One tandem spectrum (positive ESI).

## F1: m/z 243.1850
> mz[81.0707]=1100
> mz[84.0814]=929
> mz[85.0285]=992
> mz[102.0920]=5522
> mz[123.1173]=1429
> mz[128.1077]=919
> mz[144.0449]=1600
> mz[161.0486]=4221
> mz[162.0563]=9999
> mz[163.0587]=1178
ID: Fragments with one fitting formula: 123.1173 C9H15+, 84.0814 C5H10N+, 81.0707 C6H9+. Formula: undetermined. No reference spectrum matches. Retention time: 2.6 min.

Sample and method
Source given for the study: food metagenome
Acquired on: maXis
Preparation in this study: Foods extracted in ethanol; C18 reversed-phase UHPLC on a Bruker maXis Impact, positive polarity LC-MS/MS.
Run details: material: food; dose: 1x dilution; extract: ethanol; method: C18 RP-UHPLC, positive mode, maXis Impact
Project: FOOD Project - Plate 1
Repository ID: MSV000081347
